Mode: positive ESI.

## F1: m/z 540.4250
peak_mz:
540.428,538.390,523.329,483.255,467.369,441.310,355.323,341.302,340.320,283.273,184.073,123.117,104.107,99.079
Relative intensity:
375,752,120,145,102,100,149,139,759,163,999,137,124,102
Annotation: Low-mass fragments fit 123.117 C9H15+, 104.107 C5H14NO+. tR 508 s.

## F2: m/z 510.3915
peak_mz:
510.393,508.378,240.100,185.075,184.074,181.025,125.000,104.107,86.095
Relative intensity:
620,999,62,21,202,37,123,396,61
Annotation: The ion is C26H57NO6P+. tR 508 s.

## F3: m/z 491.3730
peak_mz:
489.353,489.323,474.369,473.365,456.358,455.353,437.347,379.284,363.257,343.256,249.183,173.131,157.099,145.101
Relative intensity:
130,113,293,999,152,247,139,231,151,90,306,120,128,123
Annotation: The ion is C30H51O5+. tR 509 s.

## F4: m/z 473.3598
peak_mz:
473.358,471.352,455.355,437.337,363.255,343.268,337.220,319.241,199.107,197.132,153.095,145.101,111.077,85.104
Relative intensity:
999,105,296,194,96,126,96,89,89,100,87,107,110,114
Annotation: Low-mass fragments fit 145.101 C11H13+. tR 509 s.

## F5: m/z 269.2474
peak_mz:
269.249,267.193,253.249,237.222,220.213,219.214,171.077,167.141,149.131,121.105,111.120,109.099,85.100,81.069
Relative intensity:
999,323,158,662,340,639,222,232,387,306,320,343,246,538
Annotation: Mass differences fit CH4O to 237.222. Low-mass fragments fit 81.069 C6H9+. tR 513 s.

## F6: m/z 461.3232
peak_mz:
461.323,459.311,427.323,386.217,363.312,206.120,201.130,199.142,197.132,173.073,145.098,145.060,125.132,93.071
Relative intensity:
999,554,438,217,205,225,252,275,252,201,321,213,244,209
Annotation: The ion is C26H46NaO5+. This ion alone may not settle the call. tR 514 s.

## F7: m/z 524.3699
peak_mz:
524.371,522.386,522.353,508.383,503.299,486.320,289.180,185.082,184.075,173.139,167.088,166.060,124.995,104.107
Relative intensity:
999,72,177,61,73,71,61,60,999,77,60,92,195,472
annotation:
C26H55NO7P+ precursor,-,-,-,-,-,-,-,C12H10NO+,-,-,-,-,C5H14NO+
Annotation: Best ion formula, uncertain: C26H55NO7P+. Class: Glycerophospholipids. tR 515 s.

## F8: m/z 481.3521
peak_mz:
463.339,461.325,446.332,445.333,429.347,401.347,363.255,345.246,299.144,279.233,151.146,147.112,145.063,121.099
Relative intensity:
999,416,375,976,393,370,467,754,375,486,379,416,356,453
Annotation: Best ion formula, uncertain: C28H49O6+. This ion alone may not settle the call. Some main peaks are unassigned, so the spectrum may be mixed. tR 515 s.

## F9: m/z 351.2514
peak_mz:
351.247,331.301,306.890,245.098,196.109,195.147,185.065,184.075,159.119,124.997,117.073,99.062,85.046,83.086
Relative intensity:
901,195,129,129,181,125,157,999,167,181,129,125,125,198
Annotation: Not annotated. tR 515 s.

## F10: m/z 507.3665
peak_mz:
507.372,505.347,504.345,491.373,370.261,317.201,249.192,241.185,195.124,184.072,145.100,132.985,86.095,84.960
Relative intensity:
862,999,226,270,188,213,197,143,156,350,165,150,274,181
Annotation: No annotation. tR 516 s.

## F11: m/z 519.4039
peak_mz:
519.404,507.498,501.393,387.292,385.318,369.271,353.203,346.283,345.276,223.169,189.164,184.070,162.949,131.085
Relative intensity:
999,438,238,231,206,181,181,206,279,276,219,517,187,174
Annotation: Mass differences fit H2O to 501.393. Low-mass fragments fit 131.085 C10H11+. tR 516 s.

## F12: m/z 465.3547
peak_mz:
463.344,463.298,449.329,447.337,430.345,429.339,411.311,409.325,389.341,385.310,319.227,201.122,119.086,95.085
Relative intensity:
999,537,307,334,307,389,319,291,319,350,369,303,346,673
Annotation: Low-mass fragments fit 95.085 C7H11+. tR 517 s.

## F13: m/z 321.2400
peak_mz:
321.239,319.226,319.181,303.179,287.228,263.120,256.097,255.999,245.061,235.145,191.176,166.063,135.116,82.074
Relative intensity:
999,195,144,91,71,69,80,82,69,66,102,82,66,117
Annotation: The ion is C18H34NaO3+. This ion alone may not settle the call. tR 517 s.

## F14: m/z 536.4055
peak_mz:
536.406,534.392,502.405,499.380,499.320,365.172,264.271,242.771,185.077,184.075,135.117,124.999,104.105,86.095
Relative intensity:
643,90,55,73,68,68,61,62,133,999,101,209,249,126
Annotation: The ion is C28H59NO6P+. This scan alone may not settle the call. tR 518 s.

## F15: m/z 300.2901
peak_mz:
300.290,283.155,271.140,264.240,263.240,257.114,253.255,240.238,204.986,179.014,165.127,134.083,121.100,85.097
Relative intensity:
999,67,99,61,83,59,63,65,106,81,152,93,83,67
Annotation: The ion is C18H38NO2+. tR 520 s.

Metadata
Organism or sample type: Homo sapiens
Acquired on: maXis 4G
Preparation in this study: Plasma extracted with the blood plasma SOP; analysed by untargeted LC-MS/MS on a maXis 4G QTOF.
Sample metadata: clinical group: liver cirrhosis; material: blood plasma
Data set: Nobel twin study blood plasma
MassIVE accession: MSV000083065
